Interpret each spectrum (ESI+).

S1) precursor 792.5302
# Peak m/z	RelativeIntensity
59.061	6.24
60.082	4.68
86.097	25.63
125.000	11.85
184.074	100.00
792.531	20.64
Low-mass fragments fit 86.097 C5H12N+, 59.061 C2H7N2+. It comes off at 593 s.

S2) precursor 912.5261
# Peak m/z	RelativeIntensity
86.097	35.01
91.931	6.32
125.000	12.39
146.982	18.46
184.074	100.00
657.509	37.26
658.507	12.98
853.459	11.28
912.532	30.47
Neutral losses: C3H9N to 853.459. Low-mass fragments fit 86.097 C5H12N+. It comes off at 595 s.

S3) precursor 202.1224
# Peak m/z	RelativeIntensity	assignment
174.091	40.97	C11H12NO+
175.095	3.19
202.123	100.00	precursor
Tentatively 6-ethoxy-2,4-dimethylquinoline, CCOc1ccc2nc(C)cc(C)c2c1 (C13H15NO, [M+H]+). Confidence 0.66. It comes off at 601 s.
Chance of each structure for C13H15NO [M+H]+: 6-ethoxy-2,4-dimethylquinoline, CCOc1ccc2nc(C)cc(C)c2c1: 0.66; other: 0.34

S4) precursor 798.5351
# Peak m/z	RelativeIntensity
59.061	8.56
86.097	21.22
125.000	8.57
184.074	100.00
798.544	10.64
Low-mass fragments fit 86.097 C5H12N+, 59.061 C2H7N2+. It comes off at 601 s.

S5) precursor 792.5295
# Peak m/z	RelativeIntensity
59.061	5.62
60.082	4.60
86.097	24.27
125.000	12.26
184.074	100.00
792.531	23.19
Low-mass fragments fit 86.097 C5H12N+, 59.061 C2H7N2+. It comes off at 602 s.

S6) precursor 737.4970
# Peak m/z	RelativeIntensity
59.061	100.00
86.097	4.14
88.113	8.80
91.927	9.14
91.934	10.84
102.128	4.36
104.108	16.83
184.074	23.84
Low-mass fragments fit 104.108 C5H14NO+, 88.113 C5H14N+, 59.061 C2H7N2+. Commonly read as 104.108 (choline), though other structures fit. It comes off at 607 s.

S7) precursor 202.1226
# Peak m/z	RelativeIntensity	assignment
174.092	44.48	C11H12NO+
175.095	3.53
202.123	100.00	precursor
Tentatively 6-ethoxy-2,4-dimethylquinoline, CCOc1ccc2nc(C)cc(C)c2c1 (C13H15NO, [M+H]+). Confidence 0.66. It comes off at 609 s.
Chance of each structure for C13H15NO [M+H]+: 6-ethoxy-2,4-dimethylquinoline, CCOc1ccc2nc(C)cc(C)c2c1: 0.66; other: 0.34

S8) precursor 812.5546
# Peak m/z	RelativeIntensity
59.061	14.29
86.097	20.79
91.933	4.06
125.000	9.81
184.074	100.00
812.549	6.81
Low-mass fragments fit 86.097 C5H12N+, 59.061 C2H7N2+. It comes off at 611 s.

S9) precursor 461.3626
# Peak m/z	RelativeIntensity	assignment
57.071	29.88	C4H9+
59.061	100.00
71.086	49.80	C5H11+
85.102	48.44	C6H13+
91.933	11.32
149.023	42.16	C8H5O3+
Ion C29H49O4+, likely [M+H]+ of C29H48O4; structure open. Class: Benzene and substituted derivatives. Confidence 0.87. It comes off at 613 s.
Chance of each structure for C29H48O4 [M+H]+: CC(C)CCCCCCCCOC(=O)c1ccccc1C(=O)OCCCCCCCC(C)C: 0.10; 1-O-decyl 2-O-undecyl benzene-1,2-dicarboxylate, CCCCCCCCCCCOC(=O)c1ccccc1C(=O)OCCCCCCCCCC: 0.08; CC(C)CCCCCCCCCCOC(=O)c1ccccc1C(=O)OCCCCCC(C)C: 0.05; 1-O-decyl 2-O-(9-methyldecyl) benzene-1,2-dicarboxylate, CCCCCCCCCCOC(=O)c1ccccc1C(=O)OCCCCCCCCC(C)C: 0.04; 2-O-(8-methylnonyl) 1-O-undecyl benzene-1,2-dicarboxylate, CCCCCCCCCCCOC(=O)c1ccccc1C(=O)OCCCCCCCC(C)C: 0.03; other: 0.70

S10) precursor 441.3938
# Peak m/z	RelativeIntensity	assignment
57.071	28.30	C4H9+
59.061	100.00
70.935	4.47
71.086	40.58	C5H11+
85.102	20.54	C6H13+
87.045	4.70	C4H7O2+
88.113	5.41
91.933	5.09
101.060	31.79	C5H9O2+
111.045	27.47	C6H7O2+
129.055	34.94	C6H9O3+
147.066	29.30	C6H11O4+
247.054	4.93
343.117	5.35
Ion C27H53O4+, likely [M+H]+ of C27H52O4; structure open. Class: Fatty Acyls. Confidence 0.90. It comes off at 613 s.
Chance of each structure for C27H52O4 [M+H]+: CCCCCCCCCCCCCOC(=O)CCCCC(=O)OCCCCCCCC (in silico): 0.14; other: 0.86

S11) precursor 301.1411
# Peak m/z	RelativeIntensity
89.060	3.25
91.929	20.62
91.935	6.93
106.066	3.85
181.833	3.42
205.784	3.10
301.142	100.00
Low-mass fragments fit 106.066 C7H8N+, 89.060 C4H9O2+. Commonly read as 89.060 (polyethylene glycol unit), though other structures fit. It comes off at 614 s.

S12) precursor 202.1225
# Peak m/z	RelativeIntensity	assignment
174.092	41.75	C11H12NO+
175.095	3.74
202.123	100.00	precursor
Tentatively 6-ethoxy-2,4-dimethylquinoline, CCOc1ccc2nc(C)cc(C)c2c1 (C13H15NO, [M+H]+). Confidence 0.66. It comes off at 618 s.
Chance of each structure for C13H15NO [M+H]+: 6-ethoxy-2,4-dimethylquinoline, CCOc1ccc2nc(C)cc(C)c2c1: 0.66; other: 0.34

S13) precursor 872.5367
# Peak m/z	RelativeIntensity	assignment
86.097	23.69	C5H12N+
91.930	6.53
125.000	11.24
184.074	100.00
872.538	15.67	precursor
Tentative composition C47H80NNaO10P+. This ion alone may not settle the call. Confidence 0.61. It comes off at 619 s.

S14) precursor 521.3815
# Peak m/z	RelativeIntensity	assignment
57.071	15.27	C4H9+
57.932	4.81
59.061	10.08
71.086	4.67	C5H11+
74.097	6.42
81.071	3.59	C6H9+
88.113	6.14
95.086	4.43	C7H11+
127.112	13.93	C8H15O+
327.253	6.77
349.236	5.25	C19H34NaO4+
355.285	12.62
377.267	7.86	C21H38NaO4+
521.383	100.00	precursor
Ion C29H54NaO6+, likely [M+Na]+ of C29H54O6; structure open. Class: Glycerolipids. Confidence 0.99. It comes off at 619 s.

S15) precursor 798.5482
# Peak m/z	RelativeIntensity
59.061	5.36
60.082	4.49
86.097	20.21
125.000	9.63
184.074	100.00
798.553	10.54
Low-mass fragments fit 86.097 C5H12N+, 59.061 C2H7N2+. It comes off at 620 s.

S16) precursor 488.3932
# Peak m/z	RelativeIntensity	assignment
57.071	53.08	C4H9+
59.061	43.90
67.055	4.35	C5H7+
91.932	14.14
109.102	11.17	C8H13+
127.112	39.28	C8H15O+
327.253	100.00	C19H35O4+
328.257	11.78
Tentative composition C27H54NO6+. It comes off at 627 s.

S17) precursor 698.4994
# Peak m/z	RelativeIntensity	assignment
57.071	6.42	C4H9+
71.086	7.57	C5H11+
91.931	17.96
95.086	7.60	C7H11+
97.102	6.67	C7H13+
107.086	8.37	C8H11+
109.102	7.56	C8H13+
111.045	6.27	C6H7O2+
119.086	100.00	C9H11+
135.081	16.66	C9H11O+
413.326	24.19	C24H45O5+
547.395	8.09
564.664	5.41
592.698	5.32
Ion C42H68NO7+, likely [M+NH4]+ of C42H64O7; structure open. Confidence 0.88. It comes off at 627 s.
Chance of each structure for C42H64O7 [M+NH4]+: CCCCCCCCCCCCCCCCCC(=O)OCC(O)C1OC(c2ccc(C)c(C)c2)OC2COC(c3ccc(C)c(C)c3)OC21: 0.47; other: 0.53

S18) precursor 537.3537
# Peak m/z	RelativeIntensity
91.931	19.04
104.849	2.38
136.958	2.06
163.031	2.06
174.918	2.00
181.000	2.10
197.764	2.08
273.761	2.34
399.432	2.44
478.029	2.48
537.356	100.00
Tentative composition C29H54KO6+. This ion alone may not settle the call. It comes off at 629 s.

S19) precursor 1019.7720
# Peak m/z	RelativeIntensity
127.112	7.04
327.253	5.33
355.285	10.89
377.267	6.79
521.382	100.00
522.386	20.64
Composition C58H108NaO12+; not identified further. Some main peaks are unassigned, so the spectrum may be mixed. It comes off at 630 s.

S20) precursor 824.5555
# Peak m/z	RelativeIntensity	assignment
86.097	17.64	C5H12N+
125.000	10.10
184.074	100.00
824.558	10.25	precursor
A weak lead: PC 36:2, C44H84NO8P, [M+K]+. This ion alone may not settle the call. Confidence 0.64. It comes off at 635 s.

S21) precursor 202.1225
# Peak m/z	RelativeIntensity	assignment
174.092	42.53	C11H12NO+
175.095	3.66
202.123	100.00	precursor
Tentatively 6-ethoxy-2,4-dimethylquinoline, CCOc1ccc2nc(C)cc(C)c2c1 (C13H15NO, [M+H]+). Confidence 0.67. It comes off at 635 s.
Chance of each structure for C13H15NO [M+H]+: 6-ethoxy-2,4-dimethylquinoline, CCOc1ccc2nc(C)cc(C)c2c1: 0.67; other: 0.33

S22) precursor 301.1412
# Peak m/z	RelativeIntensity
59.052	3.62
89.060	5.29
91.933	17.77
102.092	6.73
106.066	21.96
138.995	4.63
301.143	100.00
Low-mass fragments fit 106.066 C7H8N+, 89.060 C4H9O2+. Commonly read as 89.060 (polyethylene glycol unit), though other structures fit. It comes off at 636 s.

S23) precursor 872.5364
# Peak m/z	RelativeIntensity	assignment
86.097	23.67	C5H12N+
91.931	8.37
125.000	12.79
184.074	100.00
872.541	17.07	precursor
Tentative composition C47H80NNaO10P+. This ion alone may not settle the call. Confidence 0.53. It comes off at 637 s.

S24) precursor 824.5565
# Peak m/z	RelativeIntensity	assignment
86.097	19.10	C5H12N+
125.000	11.00
184.074	100.00
824.559	10.14	precursor
Likely the lipid PC 36:2 (C44H84NO8P, [M+K]+). This ion alone may not settle the call. Confidence 0.79. It comes off at 644 s.

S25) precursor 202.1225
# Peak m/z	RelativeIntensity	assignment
174.092	41.14	C11H12NO+
175.095	3.77
202.123	100.00	precursor
Tentatively 6-ethoxy-2,4-dimethylquinoline, CCOc1ccc2nc(C)cc(C)c2c1 (C13H15NO, [M+H]+). Confidence 0.66. It comes off at 644 s.
Chance of each structure for C13H15NO [M+H]+: 6-ethoxy-2,4-dimethylquinoline, CCOc1ccc2nc(C)cc(C)c2c1: 0.66; other: 0.34

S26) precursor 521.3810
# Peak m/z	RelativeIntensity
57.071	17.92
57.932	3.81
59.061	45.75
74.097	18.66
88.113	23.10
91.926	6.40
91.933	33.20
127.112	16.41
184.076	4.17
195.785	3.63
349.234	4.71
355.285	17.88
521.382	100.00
Composition C29H54NaO6+; not identified further. It comes off at 646 s.

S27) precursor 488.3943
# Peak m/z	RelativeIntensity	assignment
57.071	53.66	C4H9+
59.061	33.98
67.055	4.09	C5H7+
91.931	16.85
109.102	13.24	C8H13+
127.112	45.43	C8H15O+
327.254	100.00	C19H35O4+
328.257	9.40
Tentative composition C27H54NO6+. It comes off at 648 s.

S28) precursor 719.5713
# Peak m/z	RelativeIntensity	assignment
59.061	7.08	C2H7N2+
86.097	18.03	C5H12N+
91.933	11.44
125.000	9.77	C2H6O4P+
184.074	100.00
719.566	11.66	precursor
Ion C39H80N2O7P+, likely [M+H]+ of C39H79N2O7P; structure open. Confidence 0.84. It comes off at 652 s.

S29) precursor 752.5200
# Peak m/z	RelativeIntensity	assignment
59.061	19.18
67.055	6.89	C5H7+
81.071	18.82	C6H9+
86.097	57.08	C5H12N+
91.932	32.18
95.086	18.43	C7H11+
125.000	5.79
146.982	100.00	C2H5NaO4P+
184.074	89.16
547.473	7.60
569.453	18.36
570.455	7.89
693.442	21.39
752.520	87.35	precursor
Ion C40H76NNaO8P+, likely [M+Na]+ of C40H76NO8P; structure open. Class: Glycerophospholipids. Confidence 0.87. It comes off at 656 s.

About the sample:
Species: Homo sapiens
MS platform: Q-Exactive
Preparation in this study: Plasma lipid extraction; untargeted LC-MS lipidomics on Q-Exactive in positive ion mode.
Material: plasma
Method: positive mode LC-MS, Q-Exactive
Clinical group: early-stage lung cancer
Title: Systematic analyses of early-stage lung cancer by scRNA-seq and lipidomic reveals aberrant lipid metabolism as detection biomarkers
